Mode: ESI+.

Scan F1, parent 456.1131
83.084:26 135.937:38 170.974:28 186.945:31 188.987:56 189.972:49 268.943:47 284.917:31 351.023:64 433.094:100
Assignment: Fragments with one fitting formula: 83.084 C6H11+. Formula: undetermined. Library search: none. tR 0.8 min.

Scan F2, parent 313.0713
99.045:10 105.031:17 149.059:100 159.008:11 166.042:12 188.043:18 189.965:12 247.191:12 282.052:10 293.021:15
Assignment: Fragments with one fitting formula: 99.045 C5H7O2+. Formula: undetermined. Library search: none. tR 0.9 min.

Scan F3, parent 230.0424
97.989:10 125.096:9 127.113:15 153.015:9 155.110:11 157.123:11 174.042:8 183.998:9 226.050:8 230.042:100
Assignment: The ion is C10H9NNaO4+. Another ion of the same compound would help confirm this. tR 1.5 min.

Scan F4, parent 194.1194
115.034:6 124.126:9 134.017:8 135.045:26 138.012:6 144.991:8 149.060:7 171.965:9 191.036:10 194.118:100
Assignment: The ion is C11H16NO2+. A better scan would help confirm this. tR 1.7 min.

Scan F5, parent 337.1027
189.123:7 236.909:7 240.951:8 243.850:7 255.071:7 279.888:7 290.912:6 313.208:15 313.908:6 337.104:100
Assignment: Tentative composition C18H18NaO5+. Another ion of the same compound would help confirm this. tR 1.9 min.

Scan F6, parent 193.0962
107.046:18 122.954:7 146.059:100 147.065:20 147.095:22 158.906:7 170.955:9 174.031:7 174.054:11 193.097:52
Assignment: The ion is C10H13N2O2+. A better scan would help confirm this. tR 2.1 min.
Annotated peaks: 146.059 C9H8NO+ (loss of CH5NO); 193.097 C10H13N2O2+ precursor

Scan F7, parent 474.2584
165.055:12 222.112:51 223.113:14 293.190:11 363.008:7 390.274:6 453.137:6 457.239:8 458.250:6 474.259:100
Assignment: Tentatively Di-dihydrocaffeoyl spermidine, O=C(CCc1ccc(O)c(O)c1)NCCCCNCCCNC(=O)CCc1ccc(O)c(O)c1 or a related isomer (C25H35N3O6, [M+H]+). tR 2.2 min.
Annotated peaks: 165.055 C9H9O3+; 222.112 C12H16NO3+; 293.190 C21H25O+ (loss of C4H11N3O5); 390.274 C22H36N3O3+ (loss of C3O3); 474.259 C25H36N3O6+ precursor
Chance of each structure for C25H35N3O6 [M+H]+: Di-dihydrocaffeoyl spermidine, O=C(CCc1ccc(O)c(O)c1)NCCCCNCCCNC(=O)CCc1ccc(O)c(O)c1 (22%); NCCCCN(CCCNC(=O)CCc1ccc(O)c(O)c1)C(=O)CCc1ccc(O)c(O)c1 (4%); NCCCN(CCCCNC(=O)CCc1ccc(O)c(O)c1)C(=O)CCc1ccc(O)c(O)c1 (4%); none of these (70%)

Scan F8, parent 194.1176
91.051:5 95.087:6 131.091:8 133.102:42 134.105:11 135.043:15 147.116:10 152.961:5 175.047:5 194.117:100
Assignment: Tentative composition C11H16NO2+. tR 2.3 min.

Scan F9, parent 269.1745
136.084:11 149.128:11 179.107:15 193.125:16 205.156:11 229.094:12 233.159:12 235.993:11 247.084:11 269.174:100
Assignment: The ion is C15H25O4+. A better scan would help confirm this. tR 2.5 min.

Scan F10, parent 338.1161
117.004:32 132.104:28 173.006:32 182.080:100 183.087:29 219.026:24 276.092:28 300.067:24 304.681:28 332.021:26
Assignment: Ranked ion formulas (unconfirmed): C16H18F2N3OS+, score 0.86. If right, neutral C16H17F2N3OS, [M+H]+. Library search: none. tR 2.9 min.

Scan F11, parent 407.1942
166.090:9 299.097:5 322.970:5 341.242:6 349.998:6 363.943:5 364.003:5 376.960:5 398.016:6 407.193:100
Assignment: Tentative composition C22H28N2NaO4+. Another ion of the same compound would help confirm this. tR 3.1 min.

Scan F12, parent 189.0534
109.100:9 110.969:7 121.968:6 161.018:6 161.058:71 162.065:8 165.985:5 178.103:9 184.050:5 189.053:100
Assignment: The ion is C11H9O3+. A better scan would help confirm this. tR 3.2 min.

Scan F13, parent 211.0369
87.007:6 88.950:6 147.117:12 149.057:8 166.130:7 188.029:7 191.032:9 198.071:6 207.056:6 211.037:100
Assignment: The ion is C11H8NaO3+. Another ion of the same compound would help confirm this. tR 3.2 min.

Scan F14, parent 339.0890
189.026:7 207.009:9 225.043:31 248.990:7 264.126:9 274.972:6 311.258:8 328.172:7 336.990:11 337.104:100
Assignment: Reads as siloxane background ion. A better scan would help confirm this. tR 3.3 min.

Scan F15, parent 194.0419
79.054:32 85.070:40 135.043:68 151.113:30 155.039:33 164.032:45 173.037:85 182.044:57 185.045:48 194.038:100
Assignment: Losses from the precursor: CH2O to 164.032. Formula: undetermined. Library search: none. tR 3.5 min.

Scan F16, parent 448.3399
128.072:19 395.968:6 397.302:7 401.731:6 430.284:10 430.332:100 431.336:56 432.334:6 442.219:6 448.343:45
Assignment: The ion is C27H46NO4+. Class: Steroids and steroid derivatives. A better scan would help confirm this. tR 3.7 min.
Annotated peaks: 128.072 C6H10NO2+; 430.332 C27H44NO3+ (loss of H2O); 448.343 C27H46NO4+ precursor

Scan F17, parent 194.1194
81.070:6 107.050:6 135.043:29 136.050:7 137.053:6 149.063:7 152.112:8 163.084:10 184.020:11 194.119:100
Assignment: Tentative composition C11H16NO2+. A better scan would help confirm this. tR 3.8 min.

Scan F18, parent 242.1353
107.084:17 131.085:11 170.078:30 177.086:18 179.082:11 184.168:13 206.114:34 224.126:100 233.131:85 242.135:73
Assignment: Losses from the precursor: 2 H2O to 206.114. Formula: undetermined. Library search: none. tR 4.5 min.

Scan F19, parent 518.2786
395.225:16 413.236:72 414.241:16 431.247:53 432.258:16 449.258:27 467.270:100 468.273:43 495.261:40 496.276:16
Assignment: Ranked ion formulas (unconfirmed): C28H40NO8+, score 0.12. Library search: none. tR 4.7 min.

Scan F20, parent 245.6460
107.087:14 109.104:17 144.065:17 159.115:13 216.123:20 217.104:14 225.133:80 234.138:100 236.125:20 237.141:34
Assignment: Formula: undetermined. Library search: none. tR 5.2 min.

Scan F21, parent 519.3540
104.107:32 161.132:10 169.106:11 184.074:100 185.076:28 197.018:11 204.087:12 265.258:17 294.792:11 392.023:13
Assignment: Fragments with one fitting formula: 104.107 C5H14NO+. Possible markers: 104.107 (choline). Formula: undetermined. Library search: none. tR 5.8 min.

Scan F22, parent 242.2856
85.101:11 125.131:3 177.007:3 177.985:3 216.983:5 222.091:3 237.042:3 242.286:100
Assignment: The ion is C16H36N+. tR 5.8 min.

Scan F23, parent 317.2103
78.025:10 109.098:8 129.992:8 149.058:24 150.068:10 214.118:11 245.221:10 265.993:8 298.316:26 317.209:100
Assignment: Tentative composition C20H29O3+. A better scan would help confirm this. tR 5.9 min.

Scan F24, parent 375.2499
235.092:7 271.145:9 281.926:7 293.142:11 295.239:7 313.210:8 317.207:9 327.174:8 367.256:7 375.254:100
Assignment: The ion is C21H36NaO4+. Another ion of the same compound would help confirm this. tR 6.3 min.

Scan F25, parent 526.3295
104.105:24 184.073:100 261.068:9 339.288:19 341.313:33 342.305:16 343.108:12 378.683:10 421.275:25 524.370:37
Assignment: Tentative composition C28H49NO6P+. Class: Glycerophospholipids. tR 6.9 min.
Annotated peaks: 184.073 C5H15NO4P+; 339.288 C21H39O3+ (loss of C7H10NO3P)

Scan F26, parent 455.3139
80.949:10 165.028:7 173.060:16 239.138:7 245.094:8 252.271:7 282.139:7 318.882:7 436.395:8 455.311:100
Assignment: Tentative composition C27H44NaO4+. Another ion of the same compound would help confirm this. tR 7.9 min.

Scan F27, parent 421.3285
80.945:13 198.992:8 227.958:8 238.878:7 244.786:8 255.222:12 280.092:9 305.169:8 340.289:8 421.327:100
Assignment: Tentative composition C26H45O4+. A better scan would help confirm this. tR 8.1 min.

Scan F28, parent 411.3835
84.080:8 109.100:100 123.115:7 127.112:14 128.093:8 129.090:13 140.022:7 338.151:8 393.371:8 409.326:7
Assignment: Tentative composition C26H51O3+. tR 8.3 min.
Annotated peaks: 109.100 C8H13+; 127.112 C8H15O+; 129.090 C7H13O2+; 393.371 C26H49O2+ (loss of H2O)
Chance of each structure for C26H50O3 [M+H]+: 4-(oxolan-2-yl)butan-2-yl octadecanoate, CCCCCCCCCCCCCCCCCC(=O)OC(C)CCC1CCCO1 (8%); 6-(oxiran-2-yl)hexyl octadecanoate, CCCCCCCCCCCCCCCCCC(=O)OCCCCCCC1CO1 (8%); octyl (Z,12R)-12-hydroxyoctadec-9-enoate, CCCCCCCCOC(=O)CCCCCCCC=CCC(O)CCCCCC (4%); none of these (80%)

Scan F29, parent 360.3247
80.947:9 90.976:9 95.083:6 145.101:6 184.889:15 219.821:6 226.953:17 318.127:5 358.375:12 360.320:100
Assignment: The ion is C22H43NNaO+. Another ion of the same compound would help confirm this. tR 8.3 min.

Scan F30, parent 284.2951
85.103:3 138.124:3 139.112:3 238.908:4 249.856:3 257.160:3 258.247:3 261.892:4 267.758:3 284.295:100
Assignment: Tentative composition C18H38NO+. tR 8.3 min.

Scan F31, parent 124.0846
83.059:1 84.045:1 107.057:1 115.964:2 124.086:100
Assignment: Tentative composition C4H11N3Na+. A better scan would help confirm this. tR 8.3 min.

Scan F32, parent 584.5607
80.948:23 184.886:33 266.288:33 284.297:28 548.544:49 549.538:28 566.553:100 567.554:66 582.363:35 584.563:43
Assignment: Likely formula C36H73NO4 ([M+H]+, ion C36H74NO4+). tR 8.9 min.

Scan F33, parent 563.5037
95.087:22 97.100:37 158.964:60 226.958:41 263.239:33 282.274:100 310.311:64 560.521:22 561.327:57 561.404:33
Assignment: The ion is C36H67O4+. A better scan would help confirm this. Some main peaks are unassigned, so the spectrum may be mixed. tR 9.1 min.

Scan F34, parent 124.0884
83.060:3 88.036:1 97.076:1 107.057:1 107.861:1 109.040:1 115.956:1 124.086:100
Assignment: The ion is C6H10N3+. A better scan would help confirm this. tR 9.1 min.

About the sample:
Organism: Homo sapiens
MS platform: impact
Preparation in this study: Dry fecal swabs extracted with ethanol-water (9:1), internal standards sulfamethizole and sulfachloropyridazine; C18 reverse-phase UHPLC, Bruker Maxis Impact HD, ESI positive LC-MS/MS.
Clinical group: healthy
Material: feces
Time: day 24
Method: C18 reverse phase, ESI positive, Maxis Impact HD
Extract: ethanol-water (9:1)
Dataset: Malawi Legume Study
Repository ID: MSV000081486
